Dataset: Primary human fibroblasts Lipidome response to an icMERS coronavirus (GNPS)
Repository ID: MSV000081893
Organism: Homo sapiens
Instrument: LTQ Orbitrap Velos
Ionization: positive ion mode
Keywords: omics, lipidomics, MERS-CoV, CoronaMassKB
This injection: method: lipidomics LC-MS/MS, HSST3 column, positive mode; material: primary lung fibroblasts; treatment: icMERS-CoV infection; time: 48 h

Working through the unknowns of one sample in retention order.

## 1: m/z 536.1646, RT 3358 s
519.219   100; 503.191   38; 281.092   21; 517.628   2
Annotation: Reads as siloxane background ion. This scan alone may not settle the call. Confidence 0.93.

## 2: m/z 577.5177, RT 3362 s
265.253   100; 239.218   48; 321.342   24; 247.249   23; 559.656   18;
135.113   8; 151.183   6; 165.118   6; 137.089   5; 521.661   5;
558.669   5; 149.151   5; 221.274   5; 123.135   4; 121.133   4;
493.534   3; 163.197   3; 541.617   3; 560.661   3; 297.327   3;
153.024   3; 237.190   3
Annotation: Tentative composition C37H69O4+.

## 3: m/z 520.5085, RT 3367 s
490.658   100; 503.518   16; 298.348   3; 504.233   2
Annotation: Composition C34H66NO2+; not identified further. This scan alone may not settle the call. Much of the strong signal is not assigned to this ion.

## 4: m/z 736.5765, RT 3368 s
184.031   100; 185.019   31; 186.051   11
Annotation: Tentative composition C43H78NO8+. This scan alone may not settle the call. Confidence 0.76.

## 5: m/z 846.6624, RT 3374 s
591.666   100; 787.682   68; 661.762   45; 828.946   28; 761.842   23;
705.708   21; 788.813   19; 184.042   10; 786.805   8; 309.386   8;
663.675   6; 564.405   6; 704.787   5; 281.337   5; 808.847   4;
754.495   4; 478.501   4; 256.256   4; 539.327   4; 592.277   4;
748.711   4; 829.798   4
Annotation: Tentative composition C54H88NO6+. This scan alone may not settle the call. Much of the strong signal is not assigned to this ion.

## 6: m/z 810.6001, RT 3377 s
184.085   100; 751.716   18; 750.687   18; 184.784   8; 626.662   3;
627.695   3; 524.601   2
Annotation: Tentative composition C46H85NO8P+. Likely class: Glycerophospholipids. This scan alone may not settle the call. Confidence 0.88.

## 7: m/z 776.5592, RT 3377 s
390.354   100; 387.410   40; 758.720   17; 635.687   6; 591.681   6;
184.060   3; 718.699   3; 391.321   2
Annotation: Tentative composition C45H79NO7P+. This scan alone may not settle the call. Much of the strong signal is not assigned to this ion.

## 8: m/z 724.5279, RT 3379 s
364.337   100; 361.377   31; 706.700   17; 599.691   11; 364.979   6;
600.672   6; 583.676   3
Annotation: Composition C41H75NO7P+; not identified further. Likely class: Glycerophospholipids. This scan alone may not settle the call. Confidence 0.98.

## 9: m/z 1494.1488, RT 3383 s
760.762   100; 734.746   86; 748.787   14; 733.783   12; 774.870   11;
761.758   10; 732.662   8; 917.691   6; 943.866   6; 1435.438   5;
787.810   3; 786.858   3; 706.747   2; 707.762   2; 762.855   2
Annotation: Tentative composition C80H164N2NaO16P2+. Another ion of the same compound would help confirm this. Much of the strong signal is not assigned to this ion.

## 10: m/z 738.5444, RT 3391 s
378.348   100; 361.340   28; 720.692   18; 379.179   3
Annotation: Composition C42H77NO7P+; not identified further. Likely class: Glycerophospholipids. This scan alone may not settle the call. Confidence 0.98.

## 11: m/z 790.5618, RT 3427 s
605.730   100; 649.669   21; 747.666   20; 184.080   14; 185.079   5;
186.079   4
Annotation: Tentative composition C42H81NO10P+. This scan alone may not settle the call. Much of the strong signal is not assigned to this ion.

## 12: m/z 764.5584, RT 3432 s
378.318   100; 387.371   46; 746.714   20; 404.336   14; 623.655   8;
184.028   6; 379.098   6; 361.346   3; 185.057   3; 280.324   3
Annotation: Tentative composition C44H79NO7P+. This scan alone may not settle the call. Confidence 0.72.

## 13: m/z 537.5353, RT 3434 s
282.279   100 "C18H36NO+"; 299.306   97 "C18H39N2O+"; 281.295   46 "C18H37N2+"; 537.535   17 "C34H69N2O2+ (precursor)"; 310.310   5 "C20H40NO+";
254.248   5 "C16H32NO+"; 327.337   5 "C20H43N2O+"; 271.274   5 "C16H35N2O+"; 300.062   3; 299.062   3;
416.037   3; 253.264   3; 309.326   2
Annotation: [M+H]+ of C34H68N2O2; a weak lead is N-[2-(hexadecanoylamino)ethyl]hexadecanamide, CCCCCCCCCCCCCCCC(=O)NCCNC(=O)CCCCCCCCCCCCCCC or something close to it. Likely class: Fatty Acyls. Confidence 0.60.
Chance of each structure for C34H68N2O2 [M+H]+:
N-[2-(hexadecanoylamino)ethyl]hexadecanamide, CCCCCCCCCCCCCCCC(=O)NCCNC(=O)CCCCCCCCCCCCCCC, p=0.60
2-hexyl-N-[2-(2-hexyldecanoylamino)ethyl]decanamide, CCCCCCCCC(CCCCCC)C(=O)NCCNC(=O)C(CCCCCC)CCCCCCCC, p=0.04
not listed, p=0.36

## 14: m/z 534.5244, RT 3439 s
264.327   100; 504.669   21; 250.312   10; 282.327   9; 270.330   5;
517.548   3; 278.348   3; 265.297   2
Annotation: Composition C35H68NO2+; not identified further. This scan alone may not settle the call. Much of the strong signal is not assigned to this ion.

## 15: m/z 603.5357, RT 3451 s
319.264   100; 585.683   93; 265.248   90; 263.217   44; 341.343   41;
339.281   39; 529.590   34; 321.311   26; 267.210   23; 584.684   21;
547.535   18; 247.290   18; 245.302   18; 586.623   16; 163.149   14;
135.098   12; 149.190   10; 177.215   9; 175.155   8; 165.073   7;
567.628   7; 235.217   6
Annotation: Tentative composition C39H71O4+.

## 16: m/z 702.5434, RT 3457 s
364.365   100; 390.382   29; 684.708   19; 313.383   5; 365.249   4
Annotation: Composition C39H77NO7P+; not identified further. This scan alone may not settle the call. Much of the strong signal is not assigned to this ion.

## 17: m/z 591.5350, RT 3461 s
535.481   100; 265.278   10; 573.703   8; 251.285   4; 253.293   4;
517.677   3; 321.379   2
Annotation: Tentative composition C38H71O4+. This scan alone may not settle the call. Much of the strong signal is not assigned to this ion.

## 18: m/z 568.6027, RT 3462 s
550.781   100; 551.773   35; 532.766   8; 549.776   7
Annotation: Tentative composition C37H78NO2+.

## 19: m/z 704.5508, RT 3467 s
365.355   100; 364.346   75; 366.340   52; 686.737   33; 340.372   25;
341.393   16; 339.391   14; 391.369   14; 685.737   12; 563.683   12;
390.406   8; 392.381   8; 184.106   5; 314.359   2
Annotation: Tentative composition C39H77NO7P+. What was isolated is the M+2 isotope of that ion.

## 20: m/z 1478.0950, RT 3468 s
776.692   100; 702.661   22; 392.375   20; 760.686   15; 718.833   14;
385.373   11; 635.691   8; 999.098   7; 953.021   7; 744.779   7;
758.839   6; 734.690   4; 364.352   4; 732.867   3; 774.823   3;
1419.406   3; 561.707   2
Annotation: Composition C82H156N2NaO14P2+; not identified further. Another ion of the same compound would help confirm this. Much of the strong signal is not assigned to this ion.

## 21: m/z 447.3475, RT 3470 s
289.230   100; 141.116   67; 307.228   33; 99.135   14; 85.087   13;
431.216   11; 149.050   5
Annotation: Likely formula C28H46O4 ([M+H]+, ion C28H47O4+). Much of the strong signal is not assigned to this ion.

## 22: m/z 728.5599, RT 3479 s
390.347   100; 339.360   22 "C23H47O+"; 710.657   12; 587.670   3; 391.204   2
Annotation: Tentatively the lipid PE 36:1 (C41H80NO8P, [M+H-H2O]+). This scan alone may not settle the call. Confidence 0.67.
